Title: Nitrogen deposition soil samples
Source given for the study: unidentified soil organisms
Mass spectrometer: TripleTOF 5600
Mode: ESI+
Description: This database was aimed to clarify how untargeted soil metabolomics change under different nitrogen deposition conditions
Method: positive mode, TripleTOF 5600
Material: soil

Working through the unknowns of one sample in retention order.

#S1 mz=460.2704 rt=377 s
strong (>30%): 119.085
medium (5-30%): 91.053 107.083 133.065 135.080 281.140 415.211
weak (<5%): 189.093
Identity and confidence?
Losses from the precursor: C2H7N to 415.211. No formula scored well. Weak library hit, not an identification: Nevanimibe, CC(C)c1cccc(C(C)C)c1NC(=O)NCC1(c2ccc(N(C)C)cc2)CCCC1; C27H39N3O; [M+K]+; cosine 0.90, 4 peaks.

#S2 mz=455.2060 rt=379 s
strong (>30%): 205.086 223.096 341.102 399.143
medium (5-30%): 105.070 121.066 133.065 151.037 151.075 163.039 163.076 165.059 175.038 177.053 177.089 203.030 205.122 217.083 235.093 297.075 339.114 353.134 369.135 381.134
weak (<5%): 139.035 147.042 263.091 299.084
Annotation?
Losses from the precursor: C4H8 to 399.143. Low-mass fragments fit 105.070 C8H9+. No formula scored well. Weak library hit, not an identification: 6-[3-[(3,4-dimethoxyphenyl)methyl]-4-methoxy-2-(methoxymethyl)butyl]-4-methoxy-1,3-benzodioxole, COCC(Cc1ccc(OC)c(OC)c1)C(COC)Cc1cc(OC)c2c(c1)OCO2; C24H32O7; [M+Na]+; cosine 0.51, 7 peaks.

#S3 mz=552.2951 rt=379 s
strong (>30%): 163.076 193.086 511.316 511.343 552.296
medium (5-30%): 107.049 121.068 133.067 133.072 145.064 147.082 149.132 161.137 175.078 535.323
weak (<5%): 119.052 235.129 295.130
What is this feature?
Best ion formula, uncertain: C32H42NO7+. A better scan would help confirm this. Confidence 0.77.
Peaks:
107.049 C7H7O+
145.064 C10H9O+
149.132 C11H17+
163.076 C10H11O2+
193.086 C11H13O3+
295.130 C19H19O3+
552.296 C32H42NO7+ precursor

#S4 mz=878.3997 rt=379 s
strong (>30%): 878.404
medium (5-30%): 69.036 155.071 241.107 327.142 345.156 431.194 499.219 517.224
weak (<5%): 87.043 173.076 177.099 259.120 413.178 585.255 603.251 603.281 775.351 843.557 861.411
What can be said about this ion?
Best ion formula, uncertain: C40H64NO20+. Confidence 0.80.
Peaks:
87.043 C4H7O2+
155.071 C8H11O3+
241.107 C12H17O5+
327.142 C16H23O7+
345.156 C16H25O8+
499.219 C24H35O11+
517.224 C24H37O12+
603.251 C24H43O17+
603.281 C25H47O16+
775.351 C33H59O20+
878.404 C40H64NO20+ precursor

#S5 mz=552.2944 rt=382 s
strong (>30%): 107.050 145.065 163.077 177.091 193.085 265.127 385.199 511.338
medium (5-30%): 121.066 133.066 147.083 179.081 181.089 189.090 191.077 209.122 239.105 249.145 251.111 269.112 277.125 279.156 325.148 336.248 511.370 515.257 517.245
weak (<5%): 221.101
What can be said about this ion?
Ion C32H42NO7+, likely [M+NH4]+ of C32H38O7; structure open. Confidence 0.70.
Peaks:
107.050 C7H7O+
145.065 C10H9O+
163.077 C10H11O2+
177.091 C11H13O2+
189.090 C12H13O2+
193.085 C11H13O3+
221.101 C9H17O6+
239.105 C16H15O2+
251.111 C10H19O7+
265.127 C11H21O7+
277.125 C12H21O7+
279.156 C16H23O4+
385.199 C23H29O5+

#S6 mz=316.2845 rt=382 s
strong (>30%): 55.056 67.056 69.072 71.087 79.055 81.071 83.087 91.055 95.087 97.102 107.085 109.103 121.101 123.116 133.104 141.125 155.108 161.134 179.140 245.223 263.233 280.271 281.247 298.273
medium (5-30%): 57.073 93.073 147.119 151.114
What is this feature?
Best ion formula, uncertain: C18H38NO3+. Confidence 0.87.
Peaks:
55.056 C4H7+
67.056 C5H7+
71.087 C5H11+
79.055 C6H7+
81.071 C6H9+
83.087 C6H11+
91.055 C7H7+
95.087 C7H11+
97.102 C7H13+
107.085 C8H11+
121.101 C9H13+
123.116 C9H15+
155.108 C9H15O2+
161.134 C12H17+
281.247 C18H33O2+ (H2O + NH3 lost)
298.273 C18H36NO2+ (H2O lost)

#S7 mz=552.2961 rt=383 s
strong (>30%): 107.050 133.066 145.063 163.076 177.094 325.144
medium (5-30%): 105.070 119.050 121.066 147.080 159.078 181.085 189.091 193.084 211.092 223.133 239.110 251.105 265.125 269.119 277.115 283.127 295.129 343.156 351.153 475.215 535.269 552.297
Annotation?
Best ion formula, uncertain: C32H42NO7+. Confidence 0.70.
Peaks:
105.070 C8H9+
107.050 C7H7O+
119.050 C8H7O+
121.066 C8H9O+
145.063 C10H9O+
147.080 C10H11O+
163.076 C10H11O2+
181.085 C10H13O3+
189.091 C12H13O2+
193.084 C11H13O3+
223.133 C13H19O3+
239.110 C9H19O7+
251.105 C17H15O2+
265.125 C18H17O2+
269.119 C17H17O3+
295.129 C19H19O3+
325.144 C20H21O4+
475.215 C29H31O6+ (C3H11NO lost)
535.269 C32H39O7+ (NH3 lost)
552.297 C32H42NO7+ precursor

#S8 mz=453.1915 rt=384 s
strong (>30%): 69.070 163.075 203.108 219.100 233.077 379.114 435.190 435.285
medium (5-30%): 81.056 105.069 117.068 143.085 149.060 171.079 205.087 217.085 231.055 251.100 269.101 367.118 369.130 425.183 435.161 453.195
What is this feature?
Ion C26H29O7+, likely [M+H]+ of C26H28O7; structure open. A better scan would help confirm this. Confidence 0.70.
Peaks:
69.070 C5H9+
105.069 C8H9+
117.068 C9H9+
143.085 C11H11+
149.060 C9H9O2+
163.075 C10H11O2+
171.079 C12H11O+
203.108 C13H15O2+
205.087 C12H13O3+
217.085 C13H13O3+
219.100 C13H15O3+
269.101 C13H17O6+
367.118 C21H19O6+ (C5H10O lost)
369.130 C21H21O6+ (C5H8O lost)
379.114 C22H19O6+ (C4H10O lost)
453.195 C26H29O7+ precursor

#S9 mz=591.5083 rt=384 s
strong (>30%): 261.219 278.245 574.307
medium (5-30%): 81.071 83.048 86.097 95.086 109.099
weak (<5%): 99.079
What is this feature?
Best ion formula, uncertain: C36H67N2O4+. A better scan would help confirm this. Confidence 0.76.
Peaks:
81.071 C6H9+
83.048 C5H7O+
86.097 C5H12N+
95.086 C7H11+
278.245 C18H32NO+

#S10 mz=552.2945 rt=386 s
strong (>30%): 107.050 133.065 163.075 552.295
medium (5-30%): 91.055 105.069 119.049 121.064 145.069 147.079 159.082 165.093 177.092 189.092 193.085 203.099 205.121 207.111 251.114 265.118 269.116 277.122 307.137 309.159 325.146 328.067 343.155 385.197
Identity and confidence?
Best ion formula, uncertain: C32H42NO7+. A better scan would help confirm this. Confidence 0.78.
Peaks:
91.055 C7H7+
105.069 C8H9+
107.050 C7H7O+
119.049 C8H7O+
121.064 C8H9O+
133.065 C9H9O+
147.079 C10H11O+
163.075 C10H11O2+
177.092 C11H13O2+
189.092 C12H13O2+
193.085 C11H13O3+
205.121 C13H17O2+
269.116 C17H17O3+
277.122 C19H17O2+
343.155 C20H23O5+
385.197 C23H29O5+
552.295 C32H42NO7+ precursor

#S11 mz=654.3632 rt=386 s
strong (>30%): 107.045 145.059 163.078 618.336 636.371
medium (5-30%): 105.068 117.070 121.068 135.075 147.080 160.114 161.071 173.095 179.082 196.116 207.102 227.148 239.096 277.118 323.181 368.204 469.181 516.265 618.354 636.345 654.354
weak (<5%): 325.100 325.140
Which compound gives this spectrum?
Losses from the precursor: 2 H2O to 618.336. Low-mass fragments fit 145.059 C5H9N2O3+, 117.070 C9H9+. No formula scored well. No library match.

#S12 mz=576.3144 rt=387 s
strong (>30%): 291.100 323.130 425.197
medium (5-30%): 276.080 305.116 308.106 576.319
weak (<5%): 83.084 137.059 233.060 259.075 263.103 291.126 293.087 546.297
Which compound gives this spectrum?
Best ion formula, uncertain: C31H46NO9+. Confidence 0.52.
Peaks:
259.075 C18H11O2+
291.100 C19H15O3+
293.087 C11H17O9+
305.116 C20H17O3+
308.106 C22H14NO+
323.130 C13H23O9+
576.319 C31H46NO9+ precursor

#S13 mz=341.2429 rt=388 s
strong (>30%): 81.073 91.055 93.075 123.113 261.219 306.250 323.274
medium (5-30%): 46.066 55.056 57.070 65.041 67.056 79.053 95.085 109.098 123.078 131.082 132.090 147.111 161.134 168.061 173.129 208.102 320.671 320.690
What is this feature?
Low-mass fragments fit 147.111 C6H15N2O2+, 57.070 C4H9+, 46.066 C2H8N+. No formula scored well. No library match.

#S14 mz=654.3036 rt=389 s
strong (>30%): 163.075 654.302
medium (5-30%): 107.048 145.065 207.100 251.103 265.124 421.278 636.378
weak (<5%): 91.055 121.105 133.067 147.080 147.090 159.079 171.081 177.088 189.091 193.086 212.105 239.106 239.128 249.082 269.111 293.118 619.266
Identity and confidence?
Ion C39H44NO8+, likely [M+NH4]+ of C39H40O8; structure open. A better scan would help confirm this. Confidence 0.72.
Peaks:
91.055 C7H7+
107.048 C7H7O+
145.065 C10H9O+
147.080 C10H11O+
159.079 C11H11O+
163.075 C10H11O2+
171.081 C12H11O+
189.091 C12H13O2+
207.100 C12H15O3+
239.106 C16H15O2+
239.128 C13H19O4+
265.124 C18H17O2+
293.118 C19H17O3+
619.266 C39H39O7+ (H2O + NH3 lost)
654.302 C39H44NO8+ precursor

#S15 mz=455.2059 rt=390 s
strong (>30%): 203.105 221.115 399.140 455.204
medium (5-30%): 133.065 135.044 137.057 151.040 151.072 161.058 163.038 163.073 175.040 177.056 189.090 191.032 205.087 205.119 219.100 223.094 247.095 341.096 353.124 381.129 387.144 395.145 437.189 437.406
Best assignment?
Ion C26H31O7+, likely [M+H]+ of C26H30O7; structure open. Likely class: Isoflavonoids. Confidence 0.81.
Peaks:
133.065 C9H9O+
135.044 C8H7O2+
151.040 C8H7O3+
161.058 C10H9O2+
163.038 C9H7O3+
175.040 C10H7O3+
177.056 C10H9O3+
189.090 C12H13O2+
191.032 C10H7O4+
203.105 C13H15O2+
205.087 C12H13O3+
219.100 C13H15O3+
221.115 C13H17O3+
247.095 C14H15O4+
381.129 C22H21O6+ (C4H10O lost)
387.144 C21H23O7+ (C5H8 lost)
395.145 C23H23O6+ (C3H8O lost)
399.140 C22H23O7+ (C4H8 lost)
455.204 C26H31O7+ precursor

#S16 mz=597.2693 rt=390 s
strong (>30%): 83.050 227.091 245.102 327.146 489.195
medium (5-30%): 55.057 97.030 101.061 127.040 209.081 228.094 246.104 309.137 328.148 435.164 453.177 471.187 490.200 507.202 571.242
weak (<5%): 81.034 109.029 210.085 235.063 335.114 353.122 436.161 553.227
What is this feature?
Low-mass fragments fit 101.061 C5H9O2+, 97.030 C5H5O2+, 83.050 C5H7O+. No formula scored well. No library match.

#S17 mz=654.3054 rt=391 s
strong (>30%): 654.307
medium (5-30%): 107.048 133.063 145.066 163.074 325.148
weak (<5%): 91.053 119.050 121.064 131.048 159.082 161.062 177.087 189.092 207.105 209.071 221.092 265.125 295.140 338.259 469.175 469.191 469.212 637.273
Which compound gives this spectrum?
Best ion formula, uncertain: C39H44NO8+. Confidence 0.78.
Peaks:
91.053 C7H7+
107.048 C7H7O+
119.050 C8H7O+
121.064 C8H9O+
131.048 C9H7O+
133.063 C9H9O+
145.066 C10H9O+
159.082 C11H11O+
163.074 C10H11O2+
189.092 C12H13O2+
265.125 C11H21O7+
295.140 C12H23O8+
637.273 C39H41O8+ (NH3 lost)
654.307 C39H44NO8+ precursor

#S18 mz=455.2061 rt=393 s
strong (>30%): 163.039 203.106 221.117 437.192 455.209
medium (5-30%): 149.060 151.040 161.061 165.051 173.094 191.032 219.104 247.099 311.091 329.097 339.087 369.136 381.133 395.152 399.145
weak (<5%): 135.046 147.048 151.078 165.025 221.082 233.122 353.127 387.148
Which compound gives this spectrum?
Ion C26H31O7+, likely [M+H]+ of C26H30O7; structure open. Likely class: Isoflavonoids. Confidence 0.79.
Peaks:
149.060 C9H9O2+
151.040 C8H7O3+
161.061 C10H9O2+
163.039 C9H7O3+
173.094 C12H13O+
191.032 C10H7O4+
203.106 C13H15O2+
219.104 C13H15O3+
221.117 C13H17O3+
311.091 C18H15O5+
339.087 C19H15O6+
369.136 C21H21O6+ (C5H10O lost)
381.133 C22H21O6+ (C4H10O lost)
395.152 C23H23O6+ (C3H8O lost)
399.145 C22H23O7+ (C4H8 lost)
437.192 C26H29O6+ (H2O lost)
455.209 C26H31O7+ precursor

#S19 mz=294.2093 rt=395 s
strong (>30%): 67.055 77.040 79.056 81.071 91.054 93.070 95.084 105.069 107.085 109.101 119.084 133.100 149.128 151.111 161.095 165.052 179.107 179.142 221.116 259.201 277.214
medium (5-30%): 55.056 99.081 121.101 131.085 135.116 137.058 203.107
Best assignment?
Best ion formula, uncertain: C17H28NO3+. A better scan would help confirm this. Confidence 0.83.
Peaks:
55.056 C4H7+
67.055 C5H7+
79.056 C6H7+
81.071 C6H9+
91.054 C7H7+
93.070 C7H9+
95.084 C7H11+
99.081 C6H11O+
105.069 C8H9+
107.085 C8H11+
109.101 C8H13+
119.084 C9H11+
121.101 C9H13+
131.085 C10H11+
133.100 C10H13+
135.116 C10H15+
137.058 C8H9O2+
151.111 C10H15O+
161.095 C11H13O+
179.107 C11H15O2+
179.142 C12H19O+
221.116 C13H17O3+ (C4H11N lost)
